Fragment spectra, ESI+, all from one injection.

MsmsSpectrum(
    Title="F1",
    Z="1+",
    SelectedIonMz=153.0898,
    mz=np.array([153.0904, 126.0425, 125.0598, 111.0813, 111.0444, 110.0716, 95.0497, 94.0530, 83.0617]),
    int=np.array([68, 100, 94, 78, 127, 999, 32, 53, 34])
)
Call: Peaks explained: 125.0598 C7H9O2+, 111.0813 C7H11O+, 111.0444 C6H7O2+. Likely formula C9H12O2 ([M+H]+, ion C9H13O2+). Eluted at 20 s.

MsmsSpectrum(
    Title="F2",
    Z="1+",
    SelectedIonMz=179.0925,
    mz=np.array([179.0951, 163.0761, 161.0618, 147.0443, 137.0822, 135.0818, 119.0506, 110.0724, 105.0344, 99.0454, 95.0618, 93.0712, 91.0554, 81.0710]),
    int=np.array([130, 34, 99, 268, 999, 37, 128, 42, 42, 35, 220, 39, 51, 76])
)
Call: Neutral losses: C2H2O to 137.0822. Ion formula probably C8H11N4O+. A better scan would help confirm this. Estimated probability 0.78. Eluted at 20 s.

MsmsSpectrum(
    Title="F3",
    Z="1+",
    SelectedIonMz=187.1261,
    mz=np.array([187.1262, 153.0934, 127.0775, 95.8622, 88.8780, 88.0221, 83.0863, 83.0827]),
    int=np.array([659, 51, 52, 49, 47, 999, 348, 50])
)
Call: Assigned ions: 88.0221 C3H6NS+, 83.0863 C6H11+. Ion formula probably C9H19N2S+. Estimated probability 0.52. Eluted at 21 s.

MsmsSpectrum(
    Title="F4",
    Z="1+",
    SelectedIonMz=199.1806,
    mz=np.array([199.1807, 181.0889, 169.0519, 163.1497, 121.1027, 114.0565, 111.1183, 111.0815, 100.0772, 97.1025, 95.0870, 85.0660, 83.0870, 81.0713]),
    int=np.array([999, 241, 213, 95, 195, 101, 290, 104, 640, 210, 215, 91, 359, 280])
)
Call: Ion formula probably C11H23N2O+. This ion alone may not settle the call. Eluted at 25 s.

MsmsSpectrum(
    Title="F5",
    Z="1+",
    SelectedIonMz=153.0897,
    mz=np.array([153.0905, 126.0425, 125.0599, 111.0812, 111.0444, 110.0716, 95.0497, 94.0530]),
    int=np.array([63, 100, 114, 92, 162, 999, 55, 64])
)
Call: Fragment formulas: 125.0599 C7H9O2+, 111.0812 C7H11O+, 111.0444 C6H7O2+, 95.0497 C6H7O+. Likely formula C9H12O2 ([M+H]+, ion C9H13O2+). Eluted at 26 s.

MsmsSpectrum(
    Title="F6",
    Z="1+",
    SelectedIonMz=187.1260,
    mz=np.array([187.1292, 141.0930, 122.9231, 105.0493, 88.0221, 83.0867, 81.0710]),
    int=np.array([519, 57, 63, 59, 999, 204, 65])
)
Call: Tentative formulas, best first: C9H19N2S+ (41% of fragment height). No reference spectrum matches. Eluted at 30 s.

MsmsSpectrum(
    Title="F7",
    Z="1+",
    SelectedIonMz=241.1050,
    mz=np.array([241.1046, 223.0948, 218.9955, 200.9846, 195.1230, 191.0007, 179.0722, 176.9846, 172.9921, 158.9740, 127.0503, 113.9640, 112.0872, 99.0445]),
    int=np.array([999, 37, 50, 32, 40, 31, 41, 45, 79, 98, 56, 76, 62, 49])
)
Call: Neutral losses: H2O to 223.0948. Fragments with one fitting formula: 112.0872 C5H10N3+, 99.0445 C5H7O2+. No confident formula. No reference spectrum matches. Eluted at 31 s.

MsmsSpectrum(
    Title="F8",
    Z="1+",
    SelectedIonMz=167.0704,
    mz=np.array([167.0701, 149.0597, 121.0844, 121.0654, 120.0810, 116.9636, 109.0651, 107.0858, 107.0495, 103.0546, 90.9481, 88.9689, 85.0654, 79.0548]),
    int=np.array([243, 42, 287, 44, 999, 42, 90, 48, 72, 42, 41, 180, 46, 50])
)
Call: Fragments with one fitting formula: 109.0651 C7H9O+, 107.0495 C7H7O+, 79.0548 C6H7+. No confident formula. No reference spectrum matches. Eluted at 31 s.

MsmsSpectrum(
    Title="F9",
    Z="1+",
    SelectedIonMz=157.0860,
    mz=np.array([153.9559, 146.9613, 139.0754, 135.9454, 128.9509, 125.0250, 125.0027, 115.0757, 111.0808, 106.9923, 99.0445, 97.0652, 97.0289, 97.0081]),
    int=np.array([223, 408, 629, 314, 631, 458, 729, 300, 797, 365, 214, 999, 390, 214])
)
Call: Neutral losses: H2O to 139.0754, C2H2O to 115.0757, CH2O2 to 111.0808, C2H4O2 to 97.0652. Fragments: 139.0754 C8H11O2+, 115.0757 C6H11O2+, 111.0808 C7H11O+, 99.0445 C5H7O2+, 97.0652 C6H9O+, 97.0289 C5H5O2+. Likely formula C8H12O3 ([M+H]+, ion C8H13O3+). Eluted at 32 s.

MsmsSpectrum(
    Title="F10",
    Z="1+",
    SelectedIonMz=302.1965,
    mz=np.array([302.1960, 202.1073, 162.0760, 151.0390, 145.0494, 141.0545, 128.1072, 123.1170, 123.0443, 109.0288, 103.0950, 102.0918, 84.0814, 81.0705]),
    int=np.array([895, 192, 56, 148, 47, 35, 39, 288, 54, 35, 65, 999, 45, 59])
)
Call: Assigned ions: 123.1170 C9H15+, 102.0918 C5H12NO+. Ion formula probably C15H28NO5+. Estimated probability 0.66. Eluted at 33 s.
Candidates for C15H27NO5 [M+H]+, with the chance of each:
  CC1(C)CC(O)CC(C)(C)N1CCOC(=O)CCC(=O)O (0.41)
  CC1(C)CC(OC(=O)CCC(=O)O)CC(C)(C)N1CCO (0.08)
  not listed (0.51)

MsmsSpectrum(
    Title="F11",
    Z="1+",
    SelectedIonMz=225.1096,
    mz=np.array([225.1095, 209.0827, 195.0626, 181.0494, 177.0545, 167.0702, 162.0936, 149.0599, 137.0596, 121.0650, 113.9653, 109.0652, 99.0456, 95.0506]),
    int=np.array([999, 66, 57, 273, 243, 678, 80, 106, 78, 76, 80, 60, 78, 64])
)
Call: Fragment formulas: 137.0596 C8H9O2+, 121.0650 C8H9O+. Ion formula probably C10H18NaO4+. Eluted at 34 s.

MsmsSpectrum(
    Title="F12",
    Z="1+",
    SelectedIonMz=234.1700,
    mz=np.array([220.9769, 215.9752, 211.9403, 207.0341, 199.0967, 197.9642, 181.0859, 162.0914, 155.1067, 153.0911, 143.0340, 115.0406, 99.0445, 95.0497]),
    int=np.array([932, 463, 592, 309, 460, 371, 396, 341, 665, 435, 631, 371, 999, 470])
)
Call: Assigned ions: 155.1067 C9H15O2+, 99.0445 C5H7O2+, 95.0497 C6H7O+. Likely formula C11H20O4 ([M+NH4]+, ion C11H24NO4+). Some main peaks are unassigned, so the spectrum may be mixed. Eluted at 35 s.

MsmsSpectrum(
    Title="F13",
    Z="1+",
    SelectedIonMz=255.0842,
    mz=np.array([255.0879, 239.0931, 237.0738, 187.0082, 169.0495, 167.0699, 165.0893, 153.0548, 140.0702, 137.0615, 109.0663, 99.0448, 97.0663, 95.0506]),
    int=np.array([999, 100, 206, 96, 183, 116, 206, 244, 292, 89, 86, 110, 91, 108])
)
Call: Neutral losses: H2O to 237.0738. No confident formula. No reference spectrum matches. Eluted at 36 s.

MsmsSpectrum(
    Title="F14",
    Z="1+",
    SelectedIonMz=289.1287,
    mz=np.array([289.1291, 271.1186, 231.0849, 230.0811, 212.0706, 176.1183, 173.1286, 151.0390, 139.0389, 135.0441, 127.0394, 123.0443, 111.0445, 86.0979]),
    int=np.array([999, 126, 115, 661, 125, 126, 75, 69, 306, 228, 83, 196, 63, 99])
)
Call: Neutral losses: H2O to 271.1186. Fragment formulas: 230.0811 C13H12NO3+, 139.0389 C7H7O3+. Likely formula C14H16N4O3 ([M+H]+, ion C14H17N4O3+). Estimated probability 0.76. Eluted at 36 s.

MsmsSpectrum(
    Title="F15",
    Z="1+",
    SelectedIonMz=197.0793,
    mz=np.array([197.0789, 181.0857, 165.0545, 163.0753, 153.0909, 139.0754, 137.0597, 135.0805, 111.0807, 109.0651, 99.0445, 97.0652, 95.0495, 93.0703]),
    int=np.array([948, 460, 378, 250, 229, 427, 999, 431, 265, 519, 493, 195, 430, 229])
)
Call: Neutral losses: CH4O to 165.0545. Ion formula probably C8H14NaO4+. This ion alone may not settle the call. Estimated probability 0.65. Eluted at 38 s.

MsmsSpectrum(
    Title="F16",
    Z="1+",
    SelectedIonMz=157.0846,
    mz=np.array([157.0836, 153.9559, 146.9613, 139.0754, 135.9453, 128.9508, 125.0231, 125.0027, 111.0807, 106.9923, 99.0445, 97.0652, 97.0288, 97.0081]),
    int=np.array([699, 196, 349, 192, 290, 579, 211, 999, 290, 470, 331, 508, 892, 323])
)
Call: Neutral losses: H2O to 139.0754. Fragments with one fitting formula: 111.0807 C7H11O+, 99.0445 C5H7O2+, 97.0652 C6H9O+, 97.0288 C5H5O2+. No confident formula. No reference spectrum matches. Eluted at 39 s.

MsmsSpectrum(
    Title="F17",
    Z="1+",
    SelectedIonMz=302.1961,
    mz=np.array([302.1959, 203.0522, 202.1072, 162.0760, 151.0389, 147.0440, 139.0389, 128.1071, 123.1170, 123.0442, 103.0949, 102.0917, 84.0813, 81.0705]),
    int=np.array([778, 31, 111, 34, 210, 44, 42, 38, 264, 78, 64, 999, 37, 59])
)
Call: Assigned ions: 202.1072 C9H16NO4+, 151.0389 C8H7O3+, 123.1170 C9H15+, 102.0917 C5H12NO+. Ion formula probably C15H28NO5+. Estimated probability 0.66. Eluted at 39 s.
Candidates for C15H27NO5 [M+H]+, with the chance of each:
  CC1(C)CC(O)CC(C)(C)N1CCOC(=O)CCC(=O)O (0.41)
  CC1(C)CC(OC(=O)CCC(=O)O)CC(C)(C)N1CCO (0.08)
  not listed (0.51)

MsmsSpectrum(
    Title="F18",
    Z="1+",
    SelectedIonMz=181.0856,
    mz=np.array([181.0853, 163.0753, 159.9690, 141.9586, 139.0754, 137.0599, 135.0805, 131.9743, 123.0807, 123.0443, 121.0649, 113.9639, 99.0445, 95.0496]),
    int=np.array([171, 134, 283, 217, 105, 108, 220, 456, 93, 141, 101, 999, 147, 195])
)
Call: Neutral losses: H2O to 163.0753, C2H2O to 139.0754, C2H4O2 to 121.0649. Fragment formulas: 123.0443 C7H7O2+, 99.0445 C5H7O2+, 95.0496 C6H7O+. Ion formula probably C10H13O3+. Some main peaks are unassigned, so the spectrum may be mixed. Eluted at 39 s.

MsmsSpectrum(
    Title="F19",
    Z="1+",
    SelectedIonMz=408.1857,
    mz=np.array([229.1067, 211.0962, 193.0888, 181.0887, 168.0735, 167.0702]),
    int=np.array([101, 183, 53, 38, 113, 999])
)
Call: Main product ions: 229.1067 C11H17O5+, 211.0962 C11H15O4+, 167.0702 C9H11O3+. Tentatively COc1cc(CC(O)CO)cc(OC)c1OC1OC(CO)C(O)C(O)C1O or a related isomer (C17H26O10, [M+NH4]+). Estimated probability 0.53. Eluted at 40 s.
Candidates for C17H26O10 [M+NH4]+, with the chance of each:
  COc1cc(CC(O)CO)cc(OC)c1OC1OC(CO)C(O)C(O)C1O (0.53)
  Todatriol glucoside, COc1cc(CC(O)COC2OC(CO)C(O)C(O)C2O)cc(O)c1OC (0.10)
  COc1cc(CC(O)COC2OC(CO)C(O)C(O)C2O)cc(OC)c1O (0.06)
  not listed (0.31)

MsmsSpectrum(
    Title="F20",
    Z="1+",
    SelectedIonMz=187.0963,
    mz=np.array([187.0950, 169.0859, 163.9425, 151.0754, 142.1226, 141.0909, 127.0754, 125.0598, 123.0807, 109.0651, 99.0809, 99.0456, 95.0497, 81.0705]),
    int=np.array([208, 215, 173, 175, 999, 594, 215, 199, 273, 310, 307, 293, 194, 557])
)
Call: Neutral losses: H2O to 169.0859, 2 H2O to 151.0754, CH2O2 to 141.0909, C2H4O2 to 127.0754. Fragments with one fitting formula: 141.0909 C8H13O2+, 127.0754 C7H11O2+, 109.0651 C7H9O+, 99.0809 C6H11O+, 81.0705 C6H9+. No confident formula. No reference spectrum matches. Eluted at 40 s.

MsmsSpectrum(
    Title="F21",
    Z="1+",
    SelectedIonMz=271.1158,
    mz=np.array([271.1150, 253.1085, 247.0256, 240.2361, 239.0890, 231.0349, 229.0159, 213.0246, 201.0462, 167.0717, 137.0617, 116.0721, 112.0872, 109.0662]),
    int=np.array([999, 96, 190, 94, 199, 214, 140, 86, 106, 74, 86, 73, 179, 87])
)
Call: Neutral losses: CH4O to 239.0890. Fragments with one fitting formula: 112.0872 C5H10N3+. No confident formula. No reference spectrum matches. Eluted at 40 s.

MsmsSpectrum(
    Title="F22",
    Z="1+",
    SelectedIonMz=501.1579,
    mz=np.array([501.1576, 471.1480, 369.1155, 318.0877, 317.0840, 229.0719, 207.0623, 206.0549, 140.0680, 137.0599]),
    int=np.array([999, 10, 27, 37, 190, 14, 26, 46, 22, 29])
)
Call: Neutral losses: C5H8O4 to 369.1155. Peaks explained: 471.1480 C19H28NaO12+, 369.1155 C15H22NaO9+, 317.0840 C11H18NaO9+, 229.0719 C10H13O6+, 207.0623 C9H12NaO4+, 137.0599 C8H9O2+. Tentatively COc1cc(OC)c(OC2OC(COC3OCC(O)(CO)C3O)C(O)C(O)C2O)c(OC)c1 or a related isomer (C20H30O13, [M+Na]+). Likely class: Organooxygen compounds. Estimated probability 0.51. Eluted at 41 s.

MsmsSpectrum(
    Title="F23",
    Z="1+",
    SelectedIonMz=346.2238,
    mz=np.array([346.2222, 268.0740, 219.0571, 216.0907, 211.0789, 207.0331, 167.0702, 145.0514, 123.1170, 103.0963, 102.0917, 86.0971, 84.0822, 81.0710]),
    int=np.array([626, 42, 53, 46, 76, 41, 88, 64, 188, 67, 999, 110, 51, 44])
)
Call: Likely formula C17H31NO6 ([M+H]+, ion C17H32NO6+). A better scan would help confirm this. Estimated probability 0.86. Eluted at 41 s.
Candidates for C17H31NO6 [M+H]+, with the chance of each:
  CC1(C)CC(O)CC(C)(C)N1CCOC(=O)CCC(=O)OCCO (in silico) (0.13)
  COC(=O)CC(OCCN1C(C)(C)CC(O)CC1(C)C)C(=O)OC (0.04)
  not listed (0.83)

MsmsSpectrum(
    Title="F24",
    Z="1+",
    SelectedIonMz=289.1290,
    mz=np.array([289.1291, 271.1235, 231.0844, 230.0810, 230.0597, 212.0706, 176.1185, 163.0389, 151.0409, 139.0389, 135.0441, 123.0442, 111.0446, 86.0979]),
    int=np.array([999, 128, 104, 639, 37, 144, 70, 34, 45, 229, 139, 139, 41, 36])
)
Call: Assigned ions: 230.0810 C13H12NO3+, 139.0389 C7H7O3+. Likely formula C14H16N4O3 ([M+H]+, ion C14H17N4O3+). Estimated probability 0.77. Eluted at 42 s.

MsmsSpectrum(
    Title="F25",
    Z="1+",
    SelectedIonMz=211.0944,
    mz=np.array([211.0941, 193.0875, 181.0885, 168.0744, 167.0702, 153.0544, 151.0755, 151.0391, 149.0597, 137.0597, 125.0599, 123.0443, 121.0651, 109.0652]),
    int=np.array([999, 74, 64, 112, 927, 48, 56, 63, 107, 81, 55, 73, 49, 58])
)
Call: Ion formula probably C9H16NaO4+. A better scan would help confirm this. Eluted at 43 s.

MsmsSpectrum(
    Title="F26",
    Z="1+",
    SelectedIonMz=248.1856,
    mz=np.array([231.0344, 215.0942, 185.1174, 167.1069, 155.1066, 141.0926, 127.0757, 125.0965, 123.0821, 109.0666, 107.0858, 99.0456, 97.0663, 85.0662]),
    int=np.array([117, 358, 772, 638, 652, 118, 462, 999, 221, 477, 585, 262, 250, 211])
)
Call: Fragment formulas: 185.1174 C10H17O3+, 167.1069 C10H15O2+, 155.1066 C9H15O2+. Likely formula C12H22O4 ([M+NH4]+, ion C12H26NO4+). Estimated probability 0.79. Eluted at 44 s.

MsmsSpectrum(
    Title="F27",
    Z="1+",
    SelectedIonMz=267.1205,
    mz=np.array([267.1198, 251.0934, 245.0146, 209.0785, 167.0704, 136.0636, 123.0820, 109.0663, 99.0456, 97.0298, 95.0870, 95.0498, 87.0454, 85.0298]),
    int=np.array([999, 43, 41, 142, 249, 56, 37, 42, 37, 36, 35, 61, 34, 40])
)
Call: Ion formula probably C12H20NaO5+. This ion alone may not settle the call. Eluted at 44 s.

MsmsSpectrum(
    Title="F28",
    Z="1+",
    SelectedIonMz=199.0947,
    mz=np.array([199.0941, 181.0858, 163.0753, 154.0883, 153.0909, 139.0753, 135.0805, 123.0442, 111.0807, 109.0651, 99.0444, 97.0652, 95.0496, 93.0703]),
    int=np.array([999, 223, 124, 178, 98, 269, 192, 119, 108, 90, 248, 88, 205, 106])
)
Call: Fragments with one fitting formula: 123.0442 C7H7O2+. No confident formula. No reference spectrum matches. Eluted at 44 s.

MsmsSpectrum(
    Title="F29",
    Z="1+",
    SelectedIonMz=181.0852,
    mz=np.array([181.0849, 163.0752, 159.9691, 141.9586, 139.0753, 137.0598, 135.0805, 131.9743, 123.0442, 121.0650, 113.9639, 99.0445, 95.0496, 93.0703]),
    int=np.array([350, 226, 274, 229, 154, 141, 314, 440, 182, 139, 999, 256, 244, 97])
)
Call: Neutral losses: H2O to 163.0752, C2H2O to 139.0753, C2H4O2 to 121.0650. Fragments: 163.0752 C10H11O2+, 139.0753 C8H11O2+, 137.0598 C8H9O2+, 123.0442 C7H7O2+, 99.0445 C5H7O2+, 95.0496 C6H7O+. Ion formula probably C10H13O3+. Eluted at 45 s.

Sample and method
Listed for the study as a whole: Homo sapiens, environmental samples
Mass spectrometer: Orbitrap (Q-Exactive)
Study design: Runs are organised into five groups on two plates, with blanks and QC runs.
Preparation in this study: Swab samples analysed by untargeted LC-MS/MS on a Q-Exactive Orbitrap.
Material: swab
